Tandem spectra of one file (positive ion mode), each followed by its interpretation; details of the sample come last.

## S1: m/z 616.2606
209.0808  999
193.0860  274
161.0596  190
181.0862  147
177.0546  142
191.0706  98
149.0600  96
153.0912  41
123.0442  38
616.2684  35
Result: [M+NH4]+ of C28H38O14; a weak lead is COc1cc(C=CCO)cc(OC)c1OC(CO)C(O)c1cc(OC)c(OC2OC(CO)C(O)C(O)C2O)c(OC)c1 or something close to it. Class: Lignan glycosides. (p = 0.52). It comes off at 4.3 min.
Peak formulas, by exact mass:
- 209.0808 C11H13O4+
- 193.0860 C11H13O3+
- 191.0706 C11H11O3+
- 181.0862 C10H13O3+
- 177.0546 C10H9O3+
- 161.0596 C10H9O2+
- 153.0912 C9H13O2+
- 149.0600 C9H9O2+
Possible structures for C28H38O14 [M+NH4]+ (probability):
- 0.11 COc1cc(C=CCO)cc(OC)c1OC(CO)C(O)c1cc(OC)c(OC2OC(CO)C(O)C(O)C2O)c(OC)c1
- 0.09 COc1cc(C(O)C(COC2OC(CO)C(O)C(O)C2O)Oc2c(OC)cc(C=CCO)cc2OC)cc(OC)c1O
- 0.04 COc1cc(C(O)C(CO)Oc2c(OC)cc(C=CCOC3OC(CO)C(O)C(O)C3O)cc2OC)cc(OC)c1O
- 0.03 COc1cc(C(O)C(COC2C(O)OC(CO)C(O)C2O)Oc2c(OC)cc(C=CCO)cc2OC)cc(OC)c1O
- 0.73 something else

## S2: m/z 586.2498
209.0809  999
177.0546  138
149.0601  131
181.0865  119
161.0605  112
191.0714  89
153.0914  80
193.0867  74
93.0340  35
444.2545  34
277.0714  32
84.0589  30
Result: [M+NH4]+ of C27H36O13; a weak lead is Citrusin B, COc1cc(C(O)C(CO)Oc2c(OC)cc(C=CCO)cc2OC)ccc1OC1OC(CO)C(O)C(O)C1O or something close to it. (p = 0.52). It comes off at 4.3 min.
Peak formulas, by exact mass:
- 209.0809 C11H13O4+
- 193.0867 C11H13O3+
- 191.0714 C11H11O3+
- 181.0865 C10H13O3+
- 177.0546 C10H9O3+
- 161.0605 C10H9O2+
- 153.0914 C9H13O2+
- 149.0601 C9H9O2+
Possible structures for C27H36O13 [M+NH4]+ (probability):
- 0.30 Citrusin B, COc1cc(C(O)C(CO)Oc2c(OC)cc(C=CCO)cc2OC)ccc1OC1OC(CO)C(O)C(O)C1O
- 0.11 Guaiacylglycerol beta-sinapyl ether 7-O-glucoside, COc1cc(C(OC2OC(CO)C(O)C(O)C2O)C(CO)Oc2c(OC)cc(C=CCO)cc2OC)ccc1O
- 0.03 COc1cc(C(O)C(CO)Oc2c(OC)cc(C=CCOC3OC(CO)C(O)C(O)C3O)cc2OC)ccc1O
- 0.56 something else

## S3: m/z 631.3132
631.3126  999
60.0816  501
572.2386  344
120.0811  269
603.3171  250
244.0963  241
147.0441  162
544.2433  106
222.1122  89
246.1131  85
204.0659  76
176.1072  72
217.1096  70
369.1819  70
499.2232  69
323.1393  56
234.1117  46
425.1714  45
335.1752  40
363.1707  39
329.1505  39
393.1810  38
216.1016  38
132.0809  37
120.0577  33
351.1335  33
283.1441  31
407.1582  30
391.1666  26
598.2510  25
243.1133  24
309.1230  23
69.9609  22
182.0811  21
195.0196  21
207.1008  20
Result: Precursor loses CO to 603.3171, C3H9N to 572.2386. Fragments with one fitting formula: 132.0809 C9H10N+, 120.0811 C8H10N+. Often a marker: 120.0811 (phenylalanine immonium); isomers are possible. It comes off at 4.3 min.

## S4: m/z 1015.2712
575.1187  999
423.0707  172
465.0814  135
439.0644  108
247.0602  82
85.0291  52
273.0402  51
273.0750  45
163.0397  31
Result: Likely formula C45H52O25 ([M+Na]+, ion C45H52NaO25+). Class: Flavonoids. This ion alone may not settle the call. (p = 0.83). It comes off at 4.4 min.
Peak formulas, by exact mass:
- 575.1187 C30H23O12+
- 465.0814 C24H17O10+
- 439.0644 C20H16NaO10+
- 423.0707 C22H15O9+
- 273.0750 C15H13O5+
- 273.0402 C14H9O6+
- 247.0602 C13H11O5+
- 85.0291 C4H5O2+

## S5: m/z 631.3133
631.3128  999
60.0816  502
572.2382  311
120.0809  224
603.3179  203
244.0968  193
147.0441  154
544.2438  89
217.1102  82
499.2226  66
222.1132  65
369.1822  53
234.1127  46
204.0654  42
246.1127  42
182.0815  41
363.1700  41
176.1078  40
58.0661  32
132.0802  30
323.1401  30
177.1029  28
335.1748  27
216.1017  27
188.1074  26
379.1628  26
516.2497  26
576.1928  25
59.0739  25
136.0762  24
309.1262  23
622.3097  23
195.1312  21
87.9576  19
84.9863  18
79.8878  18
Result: Precursor loses CO to 603.3179. Fragments with one fitting formula: 120.0809 C8H10N+. Often a marker: 120.0809 (phenylalanine immonium); isomers are possible. It comes off at 4.4 min.

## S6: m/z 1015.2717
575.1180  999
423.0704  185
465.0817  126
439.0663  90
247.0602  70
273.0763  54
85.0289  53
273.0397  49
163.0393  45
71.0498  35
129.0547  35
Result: Likely formula C45H52O25 ([M+Na]+, ion C45H52NaO25+). This ion alone may not settle the call. (p = 0.80). It comes off at 4.4 min.
Peak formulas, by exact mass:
- 465.0817 C24H17O10+
- 439.0663 C22H15O10+
- 423.0704 C22H15O9+
- 273.0763 C15H13O5+
- 273.0397 C14H9O6+
- 247.0602 C13H11O5+
- 163.0393 C9H7O3+
- 85.0289 C4H5O2+

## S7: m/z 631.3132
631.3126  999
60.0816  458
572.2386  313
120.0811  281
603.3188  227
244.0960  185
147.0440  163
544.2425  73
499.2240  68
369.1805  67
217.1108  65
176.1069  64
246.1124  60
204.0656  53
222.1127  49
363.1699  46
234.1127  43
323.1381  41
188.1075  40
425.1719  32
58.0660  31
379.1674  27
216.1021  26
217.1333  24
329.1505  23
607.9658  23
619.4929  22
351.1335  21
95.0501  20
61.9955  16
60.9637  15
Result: Precursor loses CO to 603.3188, C3H9N to 572.2386. Fragments with one fitting formula: 120.0811 C8H10N+. Often a marker: 120.0811 (phenylalanine immonium); isomers are possible. It comes off at 4.4 min.

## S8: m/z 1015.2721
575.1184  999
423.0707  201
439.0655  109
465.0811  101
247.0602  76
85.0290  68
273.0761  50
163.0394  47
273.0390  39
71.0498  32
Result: Likely formula C45H52O25 ([M+Na]+, ion C45H52NaO25+). This ion alone may not settle the call. (p = 0.74). It comes off at 4.4 min.
Peak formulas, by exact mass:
- 575.1184 C30H23O12+
- 465.0811 C24H17O10+
- 439.0655 C22H15O10+
- 423.0707 C22H15O9+
- 273.0761 C15H13O5+
- 247.0602 C13H11O5+
- 163.0394 C9H7O3+
- 85.0290 C4H5O2+

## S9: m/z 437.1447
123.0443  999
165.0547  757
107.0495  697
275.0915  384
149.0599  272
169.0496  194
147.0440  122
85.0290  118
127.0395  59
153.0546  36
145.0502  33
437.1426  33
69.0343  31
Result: [M+H]+ of C21H24O10; a weak lead is Phloridzin, O=C(CCc1ccc(O)cc1)c1c(O)cc(O)cc1OC1OC(CO)C(O)C(O)C1O or something close to it. Class: Flavonoids. (p = 0.51). It comes off at 4.4 min.
Peak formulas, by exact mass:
- 437.1426 C21H25O10+ precursor
- 275.0915 C15H15O5+
- 169.0496 C8H9O4+
- 165.0547 C9H9O3+
- 149.0599 C9H9O2+
- 147.0440 C9H7O2+
- 127.0395 C6H7O3+
- 123.0443 C7H7O2+
- 107.0495 C7H7O+
- 85.0290 C4H5O2+
Possible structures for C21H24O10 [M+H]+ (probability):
- 0.51 Phloridzin, O=C(CCc1ccc(O)cc1)c1c(O)cc(O)cc1OC1OC(CO)C(O)C(O)C1O
- 0.08 Trilobatin, O=C(CCc1ccc(O)cc1)c1c(O)cc(OC2OC(CO)C(O)C(O)C2O)cc1O
- 0.05 O=C(Cc1ccc(O)cc1)Cc1c(O)cc(O)cc1OC1OC(CO)C(O)C(O)C1O
- 0.36 something else

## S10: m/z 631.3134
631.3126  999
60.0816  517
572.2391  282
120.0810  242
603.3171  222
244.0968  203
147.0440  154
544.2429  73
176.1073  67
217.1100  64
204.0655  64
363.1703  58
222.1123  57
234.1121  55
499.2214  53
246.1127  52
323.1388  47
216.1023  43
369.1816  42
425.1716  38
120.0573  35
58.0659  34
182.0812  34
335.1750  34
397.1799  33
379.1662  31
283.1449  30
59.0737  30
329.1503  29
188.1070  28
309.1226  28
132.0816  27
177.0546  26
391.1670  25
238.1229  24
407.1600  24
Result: Precursor loses CO to 603.3171, C3H9N to 572.2391. Fragments with one fitting formula: 120.0810 C8H10N+. Often a marker: 120.0810 (phenylalanine immonium); isomers are possible. It comes off at 4.5 min.

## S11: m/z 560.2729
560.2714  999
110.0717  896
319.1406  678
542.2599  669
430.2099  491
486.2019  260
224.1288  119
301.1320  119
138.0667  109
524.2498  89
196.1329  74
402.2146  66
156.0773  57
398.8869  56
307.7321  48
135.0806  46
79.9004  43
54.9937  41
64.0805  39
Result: Candidate ion formulas, none certain: C27H38N5O8+ (78% of fragment height). Fragments with one fitting formula: 156.0773 C6H10N3O2+, 138.0667 C6H8N3O+, 135.0806 C9H11O+, 110.0717 C5H8N3+. Often a marker: 110.0717 (histidine immonium); isomers are possible. It comes off at 4.6 min.

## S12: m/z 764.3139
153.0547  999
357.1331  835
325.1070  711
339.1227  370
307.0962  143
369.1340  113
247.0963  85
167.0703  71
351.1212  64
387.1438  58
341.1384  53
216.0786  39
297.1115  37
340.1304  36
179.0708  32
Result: [M+NH4]+ of C37H46O16; a weak lead is COc1cc(C(O)C(CO)Oc2c(OC)cc(C3Oc4c(OC)cc(C=CCO)cc4C3COC3OC(CO)C(O)C(O)C3O)cc2OC)ccc1O or something close to it. Class: 2-arylbenzofuran flavonoids. (p = 0.50). It comes off at 4.7 min.
Peak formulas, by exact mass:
- 387.1438 C21H23O7+
- 369.1340 C21H21O6+
- 357.1331 C20H21O6+
- 341.1384 C20H21O5+
- 339.1227 C20H19O5+
- 325.1070 C19H17O5+
- 307.0962 C19H15O4+
- 247.0963 C14H15O4+
- 167.0703 C9H11O3+
- 153.0547 C8H9O3+
Possible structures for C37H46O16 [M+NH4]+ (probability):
- 0.13 COc1cc(C(O)C(CO)Oc2c(OC)cc(C3Oc4c(OC)cc(C=CCO)cc4C3COC3OC(CO)C(O)C(O)C3O)cc2OC)ccc1O
- 0.03 COc1cc(C(O)C(CO)Oc2c(OC)cc(C3Oc4c(OC)cc(C=CCO)cc4C3CO)cc2OC)ccc1OC1OC(CO)C(O)C(O)C1O (in silico)
- 0.84 something else

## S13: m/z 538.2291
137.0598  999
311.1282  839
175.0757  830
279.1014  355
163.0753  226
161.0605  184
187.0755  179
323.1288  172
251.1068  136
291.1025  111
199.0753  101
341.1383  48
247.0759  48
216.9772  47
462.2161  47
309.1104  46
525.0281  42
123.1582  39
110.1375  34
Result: [M+NH4]+ of C26H32O11; a weak lead is COc1cc(C2Oc3c(OC)cc(C=CCO)cc3C2COC2OC(CO)C(O)C(O)C2O)ccc1O or something close to it. Class: 2-arylbenzofuran flavonoids. (p = 0.52). It comes off at 4.7 min.
Peak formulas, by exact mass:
- 341.1383 C20H21O5+
- 311.1282 C19H19O4+
- 291.1025 C19H15O3+
- 279.1014 C18H15O3+
- 251.1068 C17H15O2+
- 247.0759 C17H11O2+
- 199.0753 C13H11O2+
- 187.0755 C12H11O2+
- 175.0757 C11H11O2+
- 163.0753 C10H11O2+
- 161.0605 C10H9O2+
- 137.0598 C8H9O2+
Possible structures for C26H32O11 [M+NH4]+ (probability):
- 0.30 Dehydrodiconiferyl alcohol 4-O-beta-D-glucopyranoside, COc1cc(C2Oc3c(OC)cc(C=CCO)cc3C2CO)ccc1OC1OC(CO)C(O)C(O)C1O
- 0.05 COc1cc(C2Oc3c(OC)cc(C=CCO)cc3C2COC2OC(CO)C(O)C(O)C2O)ccc1O
- 0.05 COc1cc(C2Oc3c(OC)cc(C=CCOC4OC(CO)C(O)C(O)C4O)cc3C2CO)ccc1O
- 0.60 something else

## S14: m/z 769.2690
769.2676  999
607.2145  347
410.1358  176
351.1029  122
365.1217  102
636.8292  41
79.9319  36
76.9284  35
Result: [M+Na]+ of C37H46O16; a weak lead is COc1cc(C2OC(c3cc(OC)c(OC(CO)C(O)c4ccc(OC5OC(CO)C(O)C(O)C5O)c(OC)c4)c(OC)c3)C3COCC23)ccc1O or something close to it. (p = 0.51). It comes off at 4.7 min.
Peak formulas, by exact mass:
- 769.2676 C37H46NaO16+ precursor
- 607.2145 C31H36NaO11+
- 410.1358 C23H22O7+•
- 365.1217 C16H22NaO8+

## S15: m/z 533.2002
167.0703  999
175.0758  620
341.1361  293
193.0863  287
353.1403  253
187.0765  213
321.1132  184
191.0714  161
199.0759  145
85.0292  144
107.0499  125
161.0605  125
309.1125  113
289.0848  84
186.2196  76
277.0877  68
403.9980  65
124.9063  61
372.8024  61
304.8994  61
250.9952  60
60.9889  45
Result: [M+H-H2O]+ of C27H34O12; a weak lead is COc1cc(C2Oc3c(OC)cc(C=CCO)cc3C2COC2OC(CO)C(O)C(O)C2O)cc(OC)c1O or something close to it. Class: 2-arylbenzofuran flavonoids. (p = 0.51). It comes off at 4.7 min.
Peak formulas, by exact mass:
- 321.1132 C20H17O4+
- 309.1125 C19H17O4+
- 199.0759 C13H11O2+
- 193.0863 C11H13O3+
- 191.0714 C11H11O3+
- 175.0758 C11H11O2+
- 167.0703 C9H11O3+
- 161.0605 C10H9O2+
- 107.0499 C7H7O+
- 85.0292 C4H5O2+

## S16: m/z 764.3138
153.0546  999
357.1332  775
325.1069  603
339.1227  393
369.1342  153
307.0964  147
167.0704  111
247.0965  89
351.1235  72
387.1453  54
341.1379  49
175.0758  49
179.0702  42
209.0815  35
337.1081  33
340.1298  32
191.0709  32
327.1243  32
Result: [M+NH4]+ of C37H46O16; a weak lead is COc1cc(C(O)C(CO)Oc2c(OC)cc(C3Oc4c(OC)cc(C=CCO)cc4C3COC3OC(CO)C(O)C(O)C3O)cc2OC)ccc1O or something close to it. Class: 2-arylbenzofuran flavonoids. (p = 0.50). It comes off at 4.7 min.
Peak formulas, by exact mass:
- 369.1342 C21H21O6+
- 357.1332 C20H21O6+
- 351.1235 C21H19O5+
- 341.1379 C20H21O5+
- 339.1227 C20H19O5+
- 325.1069 C19H17O5+
- 307.0964 C19H15O4+
- 247.0965 C14H15O4+
- 179.0702 C10H11O3+
- 175.0758 C11H11O2+
- 167.0704 C9H11O3+
- 153.0546 C8H9O3+
Possible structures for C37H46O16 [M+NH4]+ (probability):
- 0.13 COc1cc(C(O)C(CO)Oc2c(OC)cc(C3Oc4c(OC)cc(C=CCO)cc4C3COC3OC(CO)C(O)C(O)C3O)cc2OC)ccc1O
- 0.03 COc1cc(C(O)C(CO)Oc2c(OC)cc(C3Oc4c(OC)cc(C=CCO)cc4C3CO)cc2OC)ccc1OC1OC(CO)C(O)C(O)C1O (in silico)
- 0.84 something else

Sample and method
Species: Squamellaria kajewskii
Instrument: Orbitrap Fusion
Setting: botanical garden, adult live plants
Material: leaf
Data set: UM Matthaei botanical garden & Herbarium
Tags: Plant peptides
